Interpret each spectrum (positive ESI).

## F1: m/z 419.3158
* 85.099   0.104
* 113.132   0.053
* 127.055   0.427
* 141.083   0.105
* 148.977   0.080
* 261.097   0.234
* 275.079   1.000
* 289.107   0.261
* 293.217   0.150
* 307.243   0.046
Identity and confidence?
Best ion formula, uncertain: C26H43O4+. Much of the strong signal is not assigned to this ion. Observed at 2153 s.

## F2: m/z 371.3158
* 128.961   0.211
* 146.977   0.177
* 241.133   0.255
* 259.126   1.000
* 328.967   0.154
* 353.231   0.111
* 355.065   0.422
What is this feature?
The ion is C22H43O4+. This scan alone may not settle the call. Much of the strong signal is not assigned to this ion. Observed at 2167 s.

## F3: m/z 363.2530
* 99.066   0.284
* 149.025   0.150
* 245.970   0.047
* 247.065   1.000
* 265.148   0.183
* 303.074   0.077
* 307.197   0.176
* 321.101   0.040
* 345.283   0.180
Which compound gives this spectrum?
Best ion formula, uncertain: C22H35O4+. Much of the strong signal is not assigned to this ion. Observed at 2142 s.

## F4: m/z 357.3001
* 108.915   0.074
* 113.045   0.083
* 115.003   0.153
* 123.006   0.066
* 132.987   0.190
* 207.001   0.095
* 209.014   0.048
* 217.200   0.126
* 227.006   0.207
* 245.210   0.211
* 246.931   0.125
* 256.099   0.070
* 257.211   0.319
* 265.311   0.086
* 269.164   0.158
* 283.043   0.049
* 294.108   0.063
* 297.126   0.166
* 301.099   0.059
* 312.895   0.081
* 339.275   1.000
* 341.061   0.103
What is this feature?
Best ion formula, uncertain: C21H41O4+. Observed at 2056 s.

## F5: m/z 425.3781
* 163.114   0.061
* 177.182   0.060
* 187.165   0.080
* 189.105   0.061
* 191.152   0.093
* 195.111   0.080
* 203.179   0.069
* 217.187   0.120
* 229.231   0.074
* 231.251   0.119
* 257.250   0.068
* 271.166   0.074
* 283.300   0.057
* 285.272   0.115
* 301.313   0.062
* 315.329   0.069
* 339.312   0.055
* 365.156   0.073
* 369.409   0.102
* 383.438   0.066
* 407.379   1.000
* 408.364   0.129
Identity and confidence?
Best ion formula, uncertain: C30H49O+. This scan alone may not settle the call. Much of the strong signal is not assigned to this ion. Observed at 2064 s.

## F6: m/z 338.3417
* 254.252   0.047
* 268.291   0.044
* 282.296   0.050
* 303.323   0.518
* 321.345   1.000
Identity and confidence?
Best ion formula, uncertain: C22H44NO+. This scan alone may not settle the call. Much of the strong signal is not assigned to this ion. Observed at 2122 s.

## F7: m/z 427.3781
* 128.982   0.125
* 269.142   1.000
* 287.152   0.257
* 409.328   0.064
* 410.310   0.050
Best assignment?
The ion is C26H51O4+. This scan alone may not settle the call. Much of the strong signal is not assigned to this ion. Observed at 2156 s.

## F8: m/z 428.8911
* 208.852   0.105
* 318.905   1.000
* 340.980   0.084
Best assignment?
The ion is C9H16Cl6O4P+. This scan alone may not settle the call. Much of the strong signal is not assigned to this ion. Observed at 2143 s.

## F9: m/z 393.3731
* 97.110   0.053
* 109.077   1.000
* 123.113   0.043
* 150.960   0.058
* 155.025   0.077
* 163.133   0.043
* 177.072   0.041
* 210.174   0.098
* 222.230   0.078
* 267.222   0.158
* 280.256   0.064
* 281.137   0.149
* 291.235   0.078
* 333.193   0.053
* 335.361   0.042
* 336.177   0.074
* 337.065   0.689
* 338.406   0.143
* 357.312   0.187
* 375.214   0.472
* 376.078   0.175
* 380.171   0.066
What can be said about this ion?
Best ion formula, uncertain: C26H49O2+. This scan alone may not settle the call. Observed at 2079 s.

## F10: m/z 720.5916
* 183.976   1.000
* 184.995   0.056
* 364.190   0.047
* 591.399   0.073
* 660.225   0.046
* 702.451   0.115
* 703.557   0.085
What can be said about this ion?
Best ion formula, uncertain: C40H83NO7P+. This scan alone may not settle the call. Estimated probability 0.76. Observed at 2160 s.

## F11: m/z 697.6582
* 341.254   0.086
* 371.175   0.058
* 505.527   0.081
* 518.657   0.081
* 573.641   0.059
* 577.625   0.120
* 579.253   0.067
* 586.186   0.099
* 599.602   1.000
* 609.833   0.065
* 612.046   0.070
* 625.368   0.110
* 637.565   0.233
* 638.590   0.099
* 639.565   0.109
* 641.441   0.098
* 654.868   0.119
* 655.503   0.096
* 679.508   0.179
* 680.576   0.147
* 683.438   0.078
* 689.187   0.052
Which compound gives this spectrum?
Best ion formula, uncertain: C44H86N2NaO2+. This ion alone may not settle the call. Observed at 2070 s.

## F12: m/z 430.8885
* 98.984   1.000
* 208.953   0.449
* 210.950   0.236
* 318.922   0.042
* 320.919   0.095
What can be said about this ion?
Likely inorganic or metal-containing ion. Estimated probability 0.80. Observed at 2048 s.

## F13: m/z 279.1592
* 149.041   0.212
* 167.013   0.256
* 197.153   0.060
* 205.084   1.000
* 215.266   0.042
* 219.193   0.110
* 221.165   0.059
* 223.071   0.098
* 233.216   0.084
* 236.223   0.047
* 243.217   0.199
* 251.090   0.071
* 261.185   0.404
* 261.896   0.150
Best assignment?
Best ion formula, uncertain: C16H23O4+. Observed at 2169 s.

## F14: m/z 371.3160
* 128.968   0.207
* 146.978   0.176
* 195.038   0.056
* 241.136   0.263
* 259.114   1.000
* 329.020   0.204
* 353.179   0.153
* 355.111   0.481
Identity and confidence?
The ion is C22H43O4+. This scan alone may not settle the call. Much of the strong signal is not assigned to this ion. Observed at 2102 s.

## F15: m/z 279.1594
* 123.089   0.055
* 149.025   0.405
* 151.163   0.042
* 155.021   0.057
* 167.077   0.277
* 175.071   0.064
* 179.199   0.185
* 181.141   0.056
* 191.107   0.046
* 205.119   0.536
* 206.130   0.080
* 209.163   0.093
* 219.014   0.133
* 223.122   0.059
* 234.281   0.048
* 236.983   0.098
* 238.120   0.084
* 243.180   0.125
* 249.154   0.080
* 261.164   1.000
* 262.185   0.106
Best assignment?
The ion is C16H23O4+. This scan alone may not settle the call. Much of the strong signal is not assigned to this ion. Observed at 2101 s.

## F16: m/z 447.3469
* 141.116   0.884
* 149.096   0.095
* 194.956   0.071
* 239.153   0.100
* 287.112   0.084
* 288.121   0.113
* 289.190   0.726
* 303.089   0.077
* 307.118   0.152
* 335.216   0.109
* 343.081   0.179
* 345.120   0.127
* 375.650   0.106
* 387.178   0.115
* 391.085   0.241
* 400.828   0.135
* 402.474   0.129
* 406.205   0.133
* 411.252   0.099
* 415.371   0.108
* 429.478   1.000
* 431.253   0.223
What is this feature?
Best ion formula, uncertain: C28H47O4+. Much of the strong signal is not assigned to this ion. Observed at 2055 s.

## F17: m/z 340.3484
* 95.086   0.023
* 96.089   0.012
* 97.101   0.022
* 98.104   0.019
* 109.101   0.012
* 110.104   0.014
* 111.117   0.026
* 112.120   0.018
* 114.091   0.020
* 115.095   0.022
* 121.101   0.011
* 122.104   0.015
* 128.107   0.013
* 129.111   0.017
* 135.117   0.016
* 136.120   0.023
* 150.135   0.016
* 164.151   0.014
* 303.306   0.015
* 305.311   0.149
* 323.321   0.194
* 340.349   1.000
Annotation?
Mass differences fit NH3 to 323.321, H2O + NH3 to 305.311. Low-mass fragments fit 135.117 C10H15+, 128.107 C7H14NO+, 121.101 C9H13+, 114.091 C6H12NO+, 111.117 C8H15+, 109.101 C8H13+, 97.101 C7H13+, 95.086 C7H11+. Observed at 2067 s.

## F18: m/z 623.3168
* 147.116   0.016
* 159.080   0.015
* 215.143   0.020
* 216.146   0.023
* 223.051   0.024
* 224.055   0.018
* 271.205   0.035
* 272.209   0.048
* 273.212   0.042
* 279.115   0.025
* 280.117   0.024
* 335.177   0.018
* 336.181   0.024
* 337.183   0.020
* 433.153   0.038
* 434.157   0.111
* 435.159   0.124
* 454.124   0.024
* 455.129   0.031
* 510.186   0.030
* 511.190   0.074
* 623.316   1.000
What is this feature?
Best ion formula, uncertain: C33H51O7P2+. The selected precursor is its M+2 isotope peak. Observed at 2044 s.

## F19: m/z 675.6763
* 184.124   0.143 <C14H16+•>
* 338.377   1.000 <C23H48N+>
* 505.423   0.041
* 520.730   0.072
* 577.448   0.046
* 590.079   0.124
* 601.493   0.084
* 615.384   0.046
* 616.355   0.052
* 618.091   0.042
* 619.358   0.126
* 631.422   0.053
* 639.141   0.060
* 639.841   0.040
* 645.323   0.052
* 657.582   0.240
* 658.653   0.205
* 666.659   0.111
What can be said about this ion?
Best ion formula, uncertain: C44H87N2O2+. Estimated probability 0.57. Observed at 2066 s.

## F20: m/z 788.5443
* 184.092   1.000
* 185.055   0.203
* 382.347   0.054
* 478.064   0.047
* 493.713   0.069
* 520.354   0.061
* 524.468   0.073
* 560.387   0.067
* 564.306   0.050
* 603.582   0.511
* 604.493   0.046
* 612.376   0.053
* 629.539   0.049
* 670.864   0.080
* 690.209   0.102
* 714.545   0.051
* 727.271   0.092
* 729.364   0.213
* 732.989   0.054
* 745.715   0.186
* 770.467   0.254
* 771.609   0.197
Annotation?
Best ion formula, uncertain: C42H79NO10P+. Much of the strong signal is not assigned to this ion. Observed at 2042 s.

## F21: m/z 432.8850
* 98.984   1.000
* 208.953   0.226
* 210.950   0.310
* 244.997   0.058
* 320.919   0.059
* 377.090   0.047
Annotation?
Likely inorganic or metal-containing ion. Estimated probability 0.80. Observed at 2056 s.

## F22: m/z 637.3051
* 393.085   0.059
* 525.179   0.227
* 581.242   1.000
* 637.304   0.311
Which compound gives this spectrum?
Mass differences fit C4H8 to 581.242. Formula candidates: C33H49O10S+ (100% of fragment height). Observed at 2022 s.

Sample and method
Source: Homo sapiens
Acquired on: LTQ Orbitrap Velos
Run details: extract: MPLEx chloroform/methanol, organic phase (lipids); strain: Calu-3; material: cultured lung cells, lipid extract; method: lipidomics LC-MS/MS, positive mode, C18 column, LTQ Orbitrap Velos; time: 12 h; treatment: mock infection
Project: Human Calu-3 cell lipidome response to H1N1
